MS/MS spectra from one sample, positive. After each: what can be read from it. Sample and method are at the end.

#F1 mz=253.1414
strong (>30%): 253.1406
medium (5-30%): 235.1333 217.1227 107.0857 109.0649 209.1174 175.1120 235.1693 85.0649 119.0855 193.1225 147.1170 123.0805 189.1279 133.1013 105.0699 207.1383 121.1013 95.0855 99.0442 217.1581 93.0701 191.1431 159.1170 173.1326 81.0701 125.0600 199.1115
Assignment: Best ion formula, uncertain: C12H22NaO4+. This ion alone may not settle the call. (p = 0.66). Observed at 6.7 min.
Peak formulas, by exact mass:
- 81.0701 C6H9+
- 85.0649 C5H9O+
- 93.0701 C7H9+
- 95.0855 C7H11+
- 99.0442 C5H7O2+
- 105.0699 C8H9+
- 107.0857 C8H11+
- 109.0649 C7H9O+
- 119.0855 C9H11+
- 121.1013 C9H13+
- 123.0805 C8H11O+
- 125.0600 C7H9O2+
- 133.1013 C10H13+
- 147.1170 C11H15+
- 159.1170 C12H15+ (H7NaO4 lost)
- 175.1120 C12H15O+ (H7NaO3 lost)
- 193.1225 C12H17O2+ (H5NaO2 lost)
- 253.1406 precursor

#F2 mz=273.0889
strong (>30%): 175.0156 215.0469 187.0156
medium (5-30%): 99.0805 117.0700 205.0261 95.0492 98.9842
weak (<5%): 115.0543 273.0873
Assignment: Best ion formula, uncertain: C12H18O5P+. (p = 0.78). Observed at 6.9 min.
Peak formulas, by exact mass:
- 95.0492 C6H7O+
- 98.9842 H4O4P+
- 99.0805 C6H11O+
- 115.0543 C9H7+
- 117.0700 C9H9+
- 175.0156 C6H8O4P+ (C6H10O lost)
- 187.0156 C7H8O4P+ (C5H10O lost)
- 205.0261 C7H10O5P+ (C5H8 lost)
- 215.0469 C9H12O4P+ (C3H6O lost)
- 273.0873 precursor

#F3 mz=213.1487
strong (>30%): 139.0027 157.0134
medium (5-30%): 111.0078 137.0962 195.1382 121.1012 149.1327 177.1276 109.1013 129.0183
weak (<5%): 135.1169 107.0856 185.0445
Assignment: Likely formula C12H20O3 ([M+H]+, ion C12H21O3+). Much of the strong signal is not assigned to this ion. Observed at 6.9 min.

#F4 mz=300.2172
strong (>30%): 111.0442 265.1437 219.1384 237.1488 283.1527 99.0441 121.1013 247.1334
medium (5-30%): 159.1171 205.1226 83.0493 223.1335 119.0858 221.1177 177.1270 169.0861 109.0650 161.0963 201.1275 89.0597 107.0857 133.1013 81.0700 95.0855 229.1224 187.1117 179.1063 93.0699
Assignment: Likely formula C16H26O4 ([M+NH4]+, ion C16H30NO4+). (p = 0.84). Observed at 7.0 min.
Peak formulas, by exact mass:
- 81.0700 C6H9+
- 83.0493 C5H7O+
- 93.0699 C7H9+
- 95.0855 C7H11+
- 99.0441 C5H7O2+
- 107.0857 C8H11+
- 109.0650 C7H9O+
- 111.0442 C6H7O2+
- 119.0858 C9H11+
- 121.1013 C9H13+
- 133.1013 C10H13+
- 159.1171 C12H15+
- 161.0963 C11H13O+
- 169.0861 C9H13O3+
- 187.1117 C13H15O+
- 201.1275 C14H17O+ (C2H13NO3 lost)
- 205.1226 C13H17O2+ (C3H13NO2 lost)
- 219.1384 C14H19O2+ (C2H11NO2 lost)
- 223.1335 C13H19O3+ (C3H11NO lost)
- 237.1488 C14H21O3+ (C2H9NO lost)

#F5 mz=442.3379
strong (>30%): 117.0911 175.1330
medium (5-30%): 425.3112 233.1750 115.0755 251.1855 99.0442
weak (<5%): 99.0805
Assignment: Likely PPG (7), CC(O)COC(C)COC(C)COC(C)COC(C)COC(C)COC(C)CO (C21H44O8, [M+NH4]+). (p = 0.76). Observed at 7.1 min.
Structure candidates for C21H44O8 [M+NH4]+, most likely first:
- 0.76 PPG (7), CC(O)COC(C)COC(C)COC(C)COC(C)COC(C)COC(C)CO
- 0.04 CC(O)COCC(C)OCC(C)OCC(C)OCC(C)OCC(C)OCC(C)O
- 0.20 other
Peak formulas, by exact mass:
- 99.0442 C5H7O2+
- 99.0805 C6H11O+
- 115.0755 C6H11O2+
- 117.0911 C6H13O2+
- 175.1330 C9H19O3+
- 233.1750 C12H25O4+
- 251.1855 C12H27O5+
- 425.3112 C21H45O8+ (NH3 lost)

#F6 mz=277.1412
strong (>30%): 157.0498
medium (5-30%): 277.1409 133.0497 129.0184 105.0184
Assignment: Likely formula C14H22O4 ([M+Na]+, ion C14H22NaO4+). A better scan would help confirm this. (p = 0.70). Observed at 7.2 min.
Peak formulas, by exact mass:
- 105.0184 C3H5O4+
- 129.0184 C5H5O4+
- 133.0497 C5H9O4+
- 157.0498 C7H9O4+
- 277.1409 precursor

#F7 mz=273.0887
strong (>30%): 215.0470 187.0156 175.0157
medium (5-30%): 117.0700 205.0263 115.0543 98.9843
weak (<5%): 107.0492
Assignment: Best ion formula, uncertain: C12H18O5P+. (p = 0.78). Observed at 7.3 min.
Peak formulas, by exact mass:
- 98.9843 H4O4P+
- 107.0492 C7H7O+
- 115.0543 C9H7+
- 117.0700 C9H9+
- 175.0157 C6H8O4P+ (C6H10O lost)
- 187.0156 C7H8O4P+ (C5H10O lost)
- 205.0263 C7H10O5P+ (C5H8 lost)
- 215.0470 C9H12O4P+ (C3H6O lost)

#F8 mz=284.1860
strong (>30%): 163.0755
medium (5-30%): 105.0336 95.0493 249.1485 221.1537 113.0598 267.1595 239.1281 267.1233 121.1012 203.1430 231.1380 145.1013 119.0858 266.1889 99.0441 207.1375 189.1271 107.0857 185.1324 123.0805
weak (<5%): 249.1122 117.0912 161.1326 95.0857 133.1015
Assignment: Likely formula C15H22O4 ([M+NH4]+, ion C15H26NO4+). (p = 0.97). Observed at 7.6 min.
Peak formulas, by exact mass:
- 95.0493 C6H7O+
- 95.0857 C7H11+
- 99.0441 C5H7O2+
- 105.0336 C7H5O+
- 107.0857 C8H11+
- 113.0598 C6H9O2+
- 117.0912 C6H13O2+
- 119.0858 C9H11+
- 121.1012 C9H13+
- 123.0805 C8H11O+
- 133.1015 C10H13+
- 145.1013 C11H13+
- 161.1326 C12H17+
- 185.1324 C14H17+ (CH9NO4 lost)
- 189.1271 C13H17O+ (C2H9NO3 lost)
- 203.1430 C14H19O+ (CH7NO3 lost)
- 207.1375 C13H19O2+ (C2H7NO2 lost)
- 221.1537 C14H21O2+ (CH5NO2 lost)
- 231.1380 C15H19O2+ (2 H2O + NH3 lost)
- 239.1281 C13H19O4+ (C2H7N lost)
- 249.1485 C15H21O3+ (H2O + NH3 lost)
- 267.1595 C15H23O4+ (NH3 lost)

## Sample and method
Source given for the study: environmental samples
Instrument: Q Exactive
Preparation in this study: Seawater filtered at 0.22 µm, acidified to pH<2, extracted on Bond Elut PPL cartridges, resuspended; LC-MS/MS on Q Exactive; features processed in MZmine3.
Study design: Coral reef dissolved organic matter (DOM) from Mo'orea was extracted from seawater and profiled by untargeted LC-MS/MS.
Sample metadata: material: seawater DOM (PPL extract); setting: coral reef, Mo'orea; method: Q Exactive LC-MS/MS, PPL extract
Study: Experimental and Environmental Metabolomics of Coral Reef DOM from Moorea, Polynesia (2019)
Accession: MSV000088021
